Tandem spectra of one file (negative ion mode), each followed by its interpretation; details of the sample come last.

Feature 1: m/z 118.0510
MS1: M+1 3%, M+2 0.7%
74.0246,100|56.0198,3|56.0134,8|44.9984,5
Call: Likely threonine, CC(O)C(N)C(=O)O (C4H9NO3, [M-H]-). Confidence 0.78. Retention time: 5.7 min.
Candidates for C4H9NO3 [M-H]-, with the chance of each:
  threonine, CC(O)C(N)C(=O)O (0.78)
  something else (0.22)
Peaks:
  44.9984 CHO2- (loss of C3H7NO)
  56.0134 C2H2NO- (loss of C2H6O2)
  74.0246 C2H4NO2- glycinate

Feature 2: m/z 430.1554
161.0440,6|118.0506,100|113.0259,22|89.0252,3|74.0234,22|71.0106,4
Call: Tentative composition C15H28NO13-. Confidence 0.50. Retention time: 5.7 min.
Peaks:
  74.0234 C2H4NO2-
  118.0506 C4H8NO3-
  161.0440 C6H9O5-

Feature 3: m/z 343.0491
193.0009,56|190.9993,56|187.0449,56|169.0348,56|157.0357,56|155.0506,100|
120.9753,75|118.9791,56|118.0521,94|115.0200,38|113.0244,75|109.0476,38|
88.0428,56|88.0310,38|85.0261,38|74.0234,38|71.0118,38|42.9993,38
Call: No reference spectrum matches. Formula: undetermined. Fragments with one fitting formula: 113.0244 C5H5O3-, 74.0234 C2H4NO2-. Possible markers: 113.0244 (hexuronic acid or hexose fragment), 74.0234 (glycinate). Retention time: 5.7 min.

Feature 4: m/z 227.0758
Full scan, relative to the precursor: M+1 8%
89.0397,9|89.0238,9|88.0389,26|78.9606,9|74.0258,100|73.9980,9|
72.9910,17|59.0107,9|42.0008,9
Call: Composition C7H15O8-; not identified further. This ion alone may not settle the call. Much of the strong signal is not assigned to this ion. Retention time: 5.7 min.

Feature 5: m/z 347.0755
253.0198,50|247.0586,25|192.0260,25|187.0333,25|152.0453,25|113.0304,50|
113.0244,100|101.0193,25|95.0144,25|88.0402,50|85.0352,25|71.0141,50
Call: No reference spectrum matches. Formula: undetermined. Fragments with one fitting formula: 113.0244 C5H5O3-, 95.0144 C5H3O2-, 88.0402 C3H6NO2-, 71.0141 C3H3O2-. Possible markers: 113.0244 (hexuronic acid or hexose fragment). Retention time: 5.7 min.

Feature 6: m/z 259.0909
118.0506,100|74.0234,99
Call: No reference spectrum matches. Formula: undetermined. Fragments with one fitting formula: 118.0506 C4H8NO3-, 74.0234 C2H4NO2-. Possible markers: 74.0234 (glycinate). Retention time: 5.7 min.

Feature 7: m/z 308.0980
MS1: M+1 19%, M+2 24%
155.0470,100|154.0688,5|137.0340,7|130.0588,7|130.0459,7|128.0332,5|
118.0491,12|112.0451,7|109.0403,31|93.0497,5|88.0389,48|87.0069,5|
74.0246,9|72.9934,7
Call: Tentative composition C11H18NO9-. This ion alone may not settle the call. Much of the strong signal is not assigned to this ion. Retention time: 5.7 min.

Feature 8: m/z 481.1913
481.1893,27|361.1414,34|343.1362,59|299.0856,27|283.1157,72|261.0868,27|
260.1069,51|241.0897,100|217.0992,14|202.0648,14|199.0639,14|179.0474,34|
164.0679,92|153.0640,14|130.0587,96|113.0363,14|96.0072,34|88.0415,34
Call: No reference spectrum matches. Formula: undetermined. Fragments with one fitting formula: 88.0415 C3H6NO2-. Retention time: 5.7 min.

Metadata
Source: Homo sapiens
Instrument: ABI Sciex 6600 TripleTOF
Strain: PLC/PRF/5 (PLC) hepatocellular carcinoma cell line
Genotype: wild type
Material: Cultured cells
Sample: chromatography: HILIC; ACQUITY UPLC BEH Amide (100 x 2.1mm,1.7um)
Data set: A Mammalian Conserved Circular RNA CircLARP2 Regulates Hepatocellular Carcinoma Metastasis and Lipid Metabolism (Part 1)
